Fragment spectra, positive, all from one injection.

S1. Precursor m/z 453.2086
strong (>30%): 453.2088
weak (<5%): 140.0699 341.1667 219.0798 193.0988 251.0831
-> Tentative composition C18H38KO10+. Another ion of the same compound would help confirm this. Eluted at 132 s.

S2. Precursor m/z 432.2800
strong (>30%): 89.0602 [C4H9O2+ (piece *CCOCCO)] 133.0859 [C6H13O3+ (piece *CCOCCOCCO)]
medium (5-30%): 177.1120 [C8H17O4+ (piece *CCOCCOCCOCCO)] 415.2532 [C18H39O10+] 155.0701 134.0892 416.2569 87.0445 [C4H7O2+] 90.0634
weak (<5%): 221.1382 [C10H21O5+ (piece *CCOCCOCCOCCOCCO)]
-> Likely Nonaethylene glycol, OCCOCCOCCOCCOCCOCCOCCOCCOCCO (C18H38O10, [M+NH4]+). (p = 0.88). Eluted at 133 s.
Ranked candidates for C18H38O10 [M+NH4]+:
- Nonaethylene glycol, OCCOCCOCCOCCOCCOCCOCCOCCOCCO: 0.88
- none of these: 0.12

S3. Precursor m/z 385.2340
strong (>30%): 385.2328 [C19H33N2O6+ (precursor)] 114.0915 [C6H12NO+]
medium (5-30%): 139.0752 [C8H11O2+] 103.0756 [C5H11O2+] 89.0602 [C4H9O2+] 229.1541 [C11H21N2O3+] 341.2157 133.0875 147.1016 [C7H15O3+] 247.1652 [C11H23N2O4+] 115.0964 88.0762 [C4H10NO+] 339.2279 [C18H31N2O4+] 158.1174 [C8H16NO2+] 121.0649 [C8H9O+] 102.0916 [C5H12NO+] 87.0445 [C4H7O2+] 149.0710 [C8H9N2O+]
-> Likely formula C19H32N2O6 ([M+H]+, ion C19H33N2O6+). (p = 0.80). Eluted at 133 s.

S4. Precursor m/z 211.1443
strong (>30%): 211.1439 [C11H19N2O2+ (precursor)]
medium (5-30%): 114.0916 [C6H12NO+] 149.0708 [C8H9N2O+] 123.0918 [C7H11N2+] 183.1490 [C10H19N2O+] 129.1403 86.0969 [C5H12N+] 112.1123 [C7H14N+] 193.0974 106.0655 [C7H8N+]
weak (<5%): 158.1174 [C8H16NO2+] 138.1277 [C9H16N+] 121.0761 [C7H9N2+] 175.0867 166.1224 [C10H16NO+] 124.0757 [C7H10NO+] 150.0748 124.0951
-> Likely formula C11H18N2O2 ([M+H]+, ion C11H19N2O2+). (p = 0.72). Eluted at 133 s.
Ranked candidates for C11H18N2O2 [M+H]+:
- Cyclo(proline-leucine), CC(C)CC1NC(=O)C2CCCN2C1=O: 0.14
- none of these: 0.86

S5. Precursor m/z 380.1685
strong (>30%): 380.1696 [C18H23N5NaO3+ (precursor)]
medium (5-30%): 214.0584 [C9H9N3NaO2+] 114.0929
weak (<5%): 363.1419 [C18H20N4NaO3+] 189.1024 [C11H13N2O+] 188.0824 [C10H10N3O+] 237.1257 [C15H18NaO+] 189.0851 215.0644 158.1189 [C8H16NO2+] 189.0563 149.0716 [C8H9N2O+] 115.0959 215.0842 364.1492 173.0831 [C9H9N4+] 86.0975 [C5H12N+] 362.1279
-> Tentative composition C18H23N5NaO3+. (p = 0.67). Eluted at 134 s.

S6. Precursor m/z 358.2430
strong (>30%): 103.0757 [C5H11O2+ (piece *CCOCCOC)] 89.0602 [C4H9O2+] 133.0859 [C6H13O3+] 147.1014 [C7H15O3+ (piece *CCOCCOCCOC)] 341.2165 [C15H33O8+]
medium (5-30%): 167.1177 177.1119 [C8H17O4+] 342.2199 104.0790
weak (<5%): 149.0709 90.0635 148.1048 134.0901 123.0919 193.0969
-> Likely COCCOCCOCCOCCOCCOCCOCCO (C15H32O8, [M+NH4]+). (p = 0.76). Eluted at 134 s.
Ranked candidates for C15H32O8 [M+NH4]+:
- COCCOCCOCCOCCOCCOCCOCCO: 0.76
- none of these: 0.24

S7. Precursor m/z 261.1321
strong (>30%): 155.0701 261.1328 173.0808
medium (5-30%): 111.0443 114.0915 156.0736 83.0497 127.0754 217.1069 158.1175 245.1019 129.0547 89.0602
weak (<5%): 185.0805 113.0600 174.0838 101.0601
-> Reads as magnesium adduct ion (MgC12H19N3O2+). (p = 0.65). Eluted at 135 s.

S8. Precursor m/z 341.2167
strong (>30%): 103.0757 [C5H11O2+] 89.0602 [C4H9O2+] 133.0859 [C6H13O3+]
medium (5-30%): 147.1014 [C7H15O3+] 177.1120 [C8H17O4+] 104.0789 87.0445 [C4H7O2+] 193.0970
weak (<5%): 90.0634 149.0708 134.0892
-> [M+H]+ of C15H32O8; a weak lead is COCCOCCOCCOCCOCCOCCOCCO or something close to it. (p = 0.52). Eluted at 135 s.
Ranked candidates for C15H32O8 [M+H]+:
- COCCOCCOCCOCCOCCOCCOCCO: 0.41
- none of these: 0.59

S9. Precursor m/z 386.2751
strong (>30%): 89.0602 [C4H9O2+] 133.0859 [C6H13O3+] 103.0756 [C5H11O2+] 341.2166 [C15H33O8+]
medium (5-30%): 177.1120 [C8H17O4+] 147.1014 [C7H15O3+] 371.2268 386.2753 [C17H40NO8+ (precursor)] 193.0971 239.1484 [C10H23O6+] 342.2198 87.0445 [C4H7O2+] 114.0915
weak (<5%): 283.1749 221.1387 149.0708
-> Tentative composition C17H40NO8+. (p = 0.59). Eluted at 136 s.

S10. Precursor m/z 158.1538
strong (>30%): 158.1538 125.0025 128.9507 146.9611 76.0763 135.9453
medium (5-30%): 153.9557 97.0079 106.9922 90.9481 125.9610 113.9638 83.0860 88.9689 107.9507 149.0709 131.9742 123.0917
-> Likely formula C9H19NO ([M+H]+, ion C9H20NO+). Much of the strong signal is not assigned to this ion. Eluted at 137 s.

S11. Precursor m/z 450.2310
strong (>30%): 155.0701 433.2064 [C20H33O10+]
medium (5-30%): 434.2097 173.0807 [C8H13O4+] 217.1068 [C10H17O5+] 389.1797 [C18H29O9+] 111.0456 156.0738 114.0918 393.2105 [C18H33O9+]
weak (<5%): 83.0504 127.0770 433.1497
-> Likely 1,4,7,14,17,20-hexaoxacyclohexacosane-8,13,21,26-tetrone, O=C1CCCCC(=O)OCCOCCOC(=O)CCCCC(=O)OCCOCCO1 (C20H32O10, [M+NH4]+). Likely class: Carboxylic acids and derivatives. (p = 0.74). Eluted at 138 s.
Ranked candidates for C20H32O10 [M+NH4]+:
- 1,4,7,14,17,20-hexaoxacyclohexacosane-8,13,21,26-tetrone, O=C1CCCCC(=O)OCCOCCOC(=O)CCCCC(=O)OCCOCCO1: 0.74
- none of these: 0.26

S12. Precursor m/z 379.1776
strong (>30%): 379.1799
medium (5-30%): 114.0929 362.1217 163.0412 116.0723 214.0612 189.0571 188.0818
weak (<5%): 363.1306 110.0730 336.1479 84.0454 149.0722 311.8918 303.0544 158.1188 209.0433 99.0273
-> Low-mass fragments fit 158.1188 C8H16NO2+, 84.0454 C4H6NO+. No confident formula. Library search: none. Eluted at 138 s.

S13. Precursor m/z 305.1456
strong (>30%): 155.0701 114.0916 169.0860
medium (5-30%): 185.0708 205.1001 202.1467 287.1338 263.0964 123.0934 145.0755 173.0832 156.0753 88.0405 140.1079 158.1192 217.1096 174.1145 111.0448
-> Low-mass fragments fit 140.1079 C8H14NO+, 88.0405 C3H6NO2+. No confident formula. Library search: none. Eluted at 138 s.

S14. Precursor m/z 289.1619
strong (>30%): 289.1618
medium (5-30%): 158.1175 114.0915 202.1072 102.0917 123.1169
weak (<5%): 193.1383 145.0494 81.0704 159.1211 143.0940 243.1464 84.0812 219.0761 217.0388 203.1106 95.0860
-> Tentative composition C12H26NaO6+. Another ion of the same compound would help confirm this. Eluted at 139 s.

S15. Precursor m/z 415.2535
strong (>30%): 89.0602 [C4H9O2+ (piece *CCOCCO)] 202.1072 133.0859 [C6H13O3+ (piece *CCOCCOCCO)]
medium (5-30%): 216.1228 123.1169 [C9H15+] 145.0494 [C6H9O4+] 177.1120 [C8H17O4+ (piece *CCOCCOCCOCCO)] 81.0703 [C6H9+] 87.0446 [C4H7O2+] 90.0636 159.0651 [C7H11O4+]
weak (<5%): 155.0699 115.0393 [C5H7O3+] 134.0896 84.0814 102.0916 228.1221 162.0758
-> Likely Nonaethylene glycol, OCCOCCOCCOCCOCCOCCOCCOCCOCCO (C18H38O10, [M+H]+). (p = 0.85). Eluted at 139 s.
Ranked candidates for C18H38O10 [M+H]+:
- Nonaethylene glycol, OCCOCCOCCOCCOCCOCCOCCOCCOCCO: 0.85
- none of these: 0.15

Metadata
Sample origin: Homo sapiens
Instrument: Q Exactive
Preparation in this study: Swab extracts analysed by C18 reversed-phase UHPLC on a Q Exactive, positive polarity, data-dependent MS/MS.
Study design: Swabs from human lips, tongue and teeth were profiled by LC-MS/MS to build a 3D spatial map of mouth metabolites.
Material: mouth swab
Method: C18 RP-UHPLC, Q Exactive, positive mode
Project: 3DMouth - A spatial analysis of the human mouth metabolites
